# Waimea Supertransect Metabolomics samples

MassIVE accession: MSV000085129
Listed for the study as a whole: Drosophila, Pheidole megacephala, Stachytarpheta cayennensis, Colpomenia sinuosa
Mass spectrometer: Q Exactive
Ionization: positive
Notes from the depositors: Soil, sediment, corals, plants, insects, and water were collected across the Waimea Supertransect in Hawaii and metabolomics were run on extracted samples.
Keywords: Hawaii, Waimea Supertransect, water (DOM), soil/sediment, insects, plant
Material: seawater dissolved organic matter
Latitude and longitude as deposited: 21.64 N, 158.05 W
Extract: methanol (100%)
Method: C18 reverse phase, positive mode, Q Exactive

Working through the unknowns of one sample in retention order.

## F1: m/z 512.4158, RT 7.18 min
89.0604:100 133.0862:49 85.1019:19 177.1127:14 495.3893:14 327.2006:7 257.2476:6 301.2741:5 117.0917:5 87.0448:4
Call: Likely Dodecylheptaglycol, CCCCCCCCCCCCOCCOCCOCCOCCOCCOCCOCCO or a close isomer (C26H54O8, [M+NH4]+). Class: Organooxygen compounds.
Fragment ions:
- 495.3893 C26H55O8+ (loss of NH3)
- 257.2476 C16H33O2+
- 177.1127 C8H17O4+
- 133.0862 C6H13O3+
- 117.0917 C6H13O2+
- 89.0604 C4H9O2+
- 87.0448 C4H7O2+
- 85.1019 C6H13+
Candidates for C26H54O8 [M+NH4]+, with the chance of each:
- 70% Dodecylheptaglycol, CCCCCCCCCCCCOCCOCCOCCOCCOCCOCCOCCO
- 30% not listed

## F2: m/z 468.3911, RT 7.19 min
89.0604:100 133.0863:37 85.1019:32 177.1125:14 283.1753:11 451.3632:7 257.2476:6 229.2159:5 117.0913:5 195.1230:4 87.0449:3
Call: C24H54NO7+; most likely C24H50O7 as [M+NH4]+. No structure assigned. Class: Organooxygen compounds.
Fragment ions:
- 451.3632 C24H51O7+ (loss of NH3)
- 283.1753 C12H27O7+
- 257.2476 C16H33O2+
- 195.1230 C8H19O5+
- 117.0913 C6H13O2+
- 85.1019 C6H13+
Candidates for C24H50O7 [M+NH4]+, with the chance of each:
- 38% Hexaethylene glycol monododecyl ether, CCCCCCCCCCCCOCCOCCOCCOCCOCCOCCO
- 5% CCCCCCCCCCC(C)OCCOCCOCCOCCOCCOCCO (in silico)
- 57% not listed

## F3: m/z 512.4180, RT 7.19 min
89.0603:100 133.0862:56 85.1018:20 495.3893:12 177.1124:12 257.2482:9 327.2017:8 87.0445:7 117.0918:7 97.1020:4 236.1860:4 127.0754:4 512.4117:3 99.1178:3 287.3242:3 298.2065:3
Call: Tentatively Dodecylheptaglycol, CCCCCCCCCCCCOCCOCCOCCOCCOCCOCCOCCO or a related isomer (C26H54O8, [M+NH4]+). Class: Organooxygen compounds.
Fragment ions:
- 512.4117 precursor
- 495.3893 C26H55O8+ (loss of NH3)
- 327.2017 C14H31O8+
- 257.2482 C16H33O2+
- 236.1860 C11H26NO4+
- 177.1124 C8H17O4+
- 133.0862 C6H13O3+
- 117.0918 C6H13O2+
- 97.1020 C7H13+
- 89.0603 C4H9O2+
- 87.0445 C4H7O2+
- 85.1018 C6H13+
Candidates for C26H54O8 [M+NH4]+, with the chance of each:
- 69% Dodecylheptaglycol, CCCCCCCCCCCCOCCOCCOCCOCCOCCOCCOCCO
- 31% not listed

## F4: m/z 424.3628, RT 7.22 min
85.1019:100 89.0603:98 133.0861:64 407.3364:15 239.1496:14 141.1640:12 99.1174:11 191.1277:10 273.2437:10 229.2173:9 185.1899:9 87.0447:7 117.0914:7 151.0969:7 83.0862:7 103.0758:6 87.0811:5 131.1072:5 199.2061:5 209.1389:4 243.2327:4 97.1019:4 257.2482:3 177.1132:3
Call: Likely Laureth-5, CCCCCCCCCCCCOCCOCCOCCOCCOCCO or a close isomer (C22H46O6, [M+NH4]+). Class: Organooxygen compounds.
Fragment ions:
- 407.3364 C22H47O6+ (loss of NH3)
- 239.1496 C10H23O6+
- 229.2173 C14H29O2+
- 209.1389 C9H21O5+
- 199.2061 C13H27O+
- 191.1277 C9H19O4+
- 185.1899 C12H25O+
- 151.0969 C6H15O4+
- 141.1640 C10H21+
- 131.1072 C7H15O2+
- 117.0914 C6H13O2+
- 103.0758 C5H11O2+
- 99.1174 C7H15+
- 87.0811 C5H11O+
- 87.0447 C4H7O2+
- 85.1019 C6H13+
- 83.0862 C6H11+

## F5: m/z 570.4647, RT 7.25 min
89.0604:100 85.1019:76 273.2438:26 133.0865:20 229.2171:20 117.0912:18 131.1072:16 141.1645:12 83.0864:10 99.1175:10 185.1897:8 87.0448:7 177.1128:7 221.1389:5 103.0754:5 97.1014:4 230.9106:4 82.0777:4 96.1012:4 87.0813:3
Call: By mass alone: 141.1645 C10H21+, 133.0865 C6H13O3+, 131.1072 C7H15O2+, 99.1175 C7H15+, 89.0604 C4H9O2+, 87.0448 C4H7O2+, 85.1019 C6H13+, 83.0864 C6H11+.

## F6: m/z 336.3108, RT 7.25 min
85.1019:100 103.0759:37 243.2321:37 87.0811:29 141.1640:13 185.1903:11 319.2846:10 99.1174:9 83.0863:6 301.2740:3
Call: Tentatively Triethylene Glycol Monododecyl Ether, CCCCCCCCCCCCOCCOCCOCCO or a related isomer (C18H38O4, [M+NH4]+). Class: Organooxygen compounds.
Fragment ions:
- 319.2846 C18H39O4+ (loss of NH3)
- 243.2321 C15H31O2+ (loss of C3H11NO2)
- 141.1640 C10H21+
- 103.0759 C5H11O2+
- 99.1174 C7H15+
- 87.0811 C5H11O+
- 85.1019 C6H13+
- 83.0863 C6H11+

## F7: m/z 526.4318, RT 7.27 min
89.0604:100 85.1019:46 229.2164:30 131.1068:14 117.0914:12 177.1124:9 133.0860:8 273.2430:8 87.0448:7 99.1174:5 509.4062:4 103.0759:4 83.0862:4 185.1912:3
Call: Tentatively CCCCCCCCCCOCCOCCOCCOCCOCCOCCOCCOC(C)C or a related isomer (C27H56O8, [M+NH4]+). Class: Organooxygen compounds.
Fragment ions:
- 509.4062 C27H57O8+ (loss of NH3)
- 273.2430 C16H33O3+
- 229.2164 C14H29O2+
- 131.1068 C7H15O2+
- 117.0914 C6H13O2+
- 103.0759 C5H11O2+
- 99.1174 C7H15+
- 87.0448 C4H7O2+
- 85.1019 C6H13+

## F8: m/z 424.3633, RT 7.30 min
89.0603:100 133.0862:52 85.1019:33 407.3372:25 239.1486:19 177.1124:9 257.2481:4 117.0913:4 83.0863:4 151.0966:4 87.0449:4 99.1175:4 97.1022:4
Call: Likely Laureth-5, CCCCCCCCCCCCOCCOCCOCCOCCOCCO or a close isomer (C22H46O6, [M+NH4]+). Class: Organooxygen compounds.
Fragment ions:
- 407.3372 C22H47O6+ (loss of NH3)
- 151.0966 C6H15O4+
- 117.0913 C6H13O2+
- 99.1175 C7H15+
- 87.0449 C4H7O2+
- 85.1019 C6H13+
- 83.0863 C6H11+
Candidates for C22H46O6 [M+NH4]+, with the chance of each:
- 81% Laureth-5, CCCCCCCCCCCCOCCOCCOCCOCCOCCO
- 19% not listed

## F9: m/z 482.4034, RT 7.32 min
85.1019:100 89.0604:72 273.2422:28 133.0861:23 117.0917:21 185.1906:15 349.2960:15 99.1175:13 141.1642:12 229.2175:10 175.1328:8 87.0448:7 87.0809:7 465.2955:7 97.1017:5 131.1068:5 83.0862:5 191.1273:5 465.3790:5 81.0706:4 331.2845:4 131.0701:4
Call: Tentatively CCCCCCCCCCCCCOCCOCCOCCOCCOCCOCCO or a related isomer (C25H52O7, [M+NH4]+). Class: Organooxygen compounds.
Fragment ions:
- 465.3790 C25H53O7+ (loss of NH3)
- 349.2960 C19H41O5+
- 229.2175 C14H29O2+
- 185.1906 C12H25O+
- 175.1328 C9H19O3+
- 141.1642 C10H21+
- 131.1068 C7H15O2+
- 117.0917 C6H13O2+
- 99.1175 C7H15+
- 97.1017 C7H13+
- 87.0809 C5H11O+
- 87.0448 C4H7O2+
- 85.1019 C6H13+
- 83.0862 C6H11+
- 81.0706 C6H9+

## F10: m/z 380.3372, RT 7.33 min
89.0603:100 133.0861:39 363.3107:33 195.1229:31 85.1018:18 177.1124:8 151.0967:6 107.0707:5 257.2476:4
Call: Likely 3,6,9,12-Tetraoxatetracosan-1-ol, CCCCCCCCCCCCOCCOCCOCCOCCO or a close isomer (C20H42O5, [M+NH4]+). Class: Organooxygen compounds.
Fragment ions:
- 363.3107 C20H43O5+ (loss of NH3)
- 195.1229 C8H19O5+
- 151.0967 C6H15O4+
- 107.0707 C4H11O3+
- 85.1018 C6H13+
Candidates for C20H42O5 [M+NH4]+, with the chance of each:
- 83% 3,6,9,12-Tetraoxatetracosan-1-ol, CCCCCCCCCCCCOCCOCCOCCOCCO
- 6% 2-[2-[2-[2-(3-methylundecoxy)ethoxy]ethoxy]ethoxy]ethanol, CCCCCCCCC(C)CCOCCOCCOCCOCCO
- 11% not listed

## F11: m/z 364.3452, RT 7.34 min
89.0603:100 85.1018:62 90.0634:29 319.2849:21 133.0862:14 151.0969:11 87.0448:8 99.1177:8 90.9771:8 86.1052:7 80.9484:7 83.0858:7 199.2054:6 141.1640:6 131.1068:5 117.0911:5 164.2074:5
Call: By mass alone: 141.1640 C10H21+, 99.1177 C7H15+, 89.0603 C4H9O2+, 87.0448 C4H7O2+, 85.1018 C6H13+, 83.0858 C6H11+.

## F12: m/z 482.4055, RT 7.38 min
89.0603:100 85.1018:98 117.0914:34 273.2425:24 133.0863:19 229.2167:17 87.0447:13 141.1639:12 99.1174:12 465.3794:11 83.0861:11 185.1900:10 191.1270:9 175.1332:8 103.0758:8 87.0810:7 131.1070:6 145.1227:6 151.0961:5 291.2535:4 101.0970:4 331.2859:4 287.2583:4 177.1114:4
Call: Tentatively CCCCCCCCCCCCCOCCOCCOCCOCCOCCOCCO or a related isomer (C25H52O7, [M+NH4]+). Class: Organooxygen compounds.
Fragment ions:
- 465.3794 C25H53O7+ (loss of NH3)
- 291.2535 C16H35O4+
- 229.2167 C14H29O2+
- 185.1900 C12H25O+
- 175.1332 C9H19O3+
- 151.0961 C6H15O4+
- 145.1227 C8H17O2+
- 141.1639 C10H21+
- 131.1070 C7H15O2+
- 117.0914 C6H13O2+
- 103.0758 C5H11O2+
- 101.0970 C6H13O+
- 99.1174 C7H15+
- 87.0810 C5H11O+
- 87.0447 C4H7O2+
- 85.1018 C6H13+
- 83.0861 C6H11+

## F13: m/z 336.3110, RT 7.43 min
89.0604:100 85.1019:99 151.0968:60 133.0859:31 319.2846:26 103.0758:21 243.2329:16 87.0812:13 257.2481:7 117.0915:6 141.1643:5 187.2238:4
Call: Tentatively Triethylene Glycol Monododecyl Ether, CCCCCCCCCCCCOCCOCCOCCO or a related isomer (C18H38O4, [M+NH4]+). Class: Organooxygen compounds.
Fragment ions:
- 319.2846 C18H39O4+ (loss of NH3)
- 257.2481 C16H33O2+ (loss of C2H9NO2)
- 243.2329 C15H31O2+ (loss of C3H11NO2)
- 151.0968 C6H15O4+
- 141.1643 C10H21+
- 117.0915 C6H13O2+
- 103.0758 C5H11O2+
- 87.0812 C5H11O+
- 85.1019 C6H13+
Candidates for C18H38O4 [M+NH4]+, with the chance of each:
- 70% Triethylene Glycol Monododecyl Ether, CCCCCCCCCCCCOCCOCCOCCO
- 6% 2-[2-[2-(10-methylundecoxy)ethoxy]ethoxy]ethanol, CC(C)CCCCCCCCCOCCOCCOCCO
- 5% 2-[2-[2-(3-methylundecoxy)ethoxy]ethoxy]ethanol, CCCCCCCCC(C)CCOCCOCCOCCO
- 4% 2-[2-[2-(9-methylundecoxy)ethoxy]ethoxy]ethanol, CCC(C)CCCCCCCCOCCOCCOCCO
- 3% 2-[2-[2-(5-methylundecoxy)ethoxy]ethoxy]ethanol, CCCCCCC(C)CCCCOCCOCCOCCO
- 12% not listed

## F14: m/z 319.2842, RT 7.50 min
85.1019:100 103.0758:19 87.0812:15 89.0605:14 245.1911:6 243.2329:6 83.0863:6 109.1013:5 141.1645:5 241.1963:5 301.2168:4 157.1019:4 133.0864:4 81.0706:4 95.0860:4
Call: Tentatively Triethylene Glycol Monododecyl Ether, CCCCCCCCCCCCOCCOCCOCCO or a related isomer (C18H38O4, [M+H]+). Class: Organooxygen compounds.
Fragment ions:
- 243.2329 C15H31O2+ (loss of C3H8O2)
- 141.1645 C10H21+
- 109.1013 C8H13+
- 103.0758 C5H11O2+
- 95.0860 C7H11+
- 87.0812 C5H11O+
- 85.1019 C6H13+
- 83.0863 C6H11+
- 81.0706 C6H9+

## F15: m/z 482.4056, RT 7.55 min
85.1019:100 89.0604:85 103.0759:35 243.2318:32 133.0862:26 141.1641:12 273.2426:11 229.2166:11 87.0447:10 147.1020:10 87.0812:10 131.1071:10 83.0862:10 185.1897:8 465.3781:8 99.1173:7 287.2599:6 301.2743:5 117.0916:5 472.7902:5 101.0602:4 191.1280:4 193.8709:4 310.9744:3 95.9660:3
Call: Tentatively CCCCCCCCCCCCCOCCOCCOCCOCCOCCOCCO or a related isomer (C25H52O7, [M+NH4]+). Class: Organooxygen compounds.
Fragment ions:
- 465.3781 C25H53O7+ (loss of NH3)
- 243.2318 C15H31O2+
- 229.2166 C14H29O2+
- 185.1897 C12H25O+
- 147.1020 C7H15O3+
- 141.1641 C10H21+
- 131.1071 C7H15O2+
- 117.0916 C6H13O2+
- 103.0759 C5H11O2+
- 101.0602 C5H9O2+
- 99.1173 C7H15+
- 87.0812 C5H11O+
- 87.0447 C4H7O2+
- 85.1019 C6H13+
- 83.0862 C6H11+
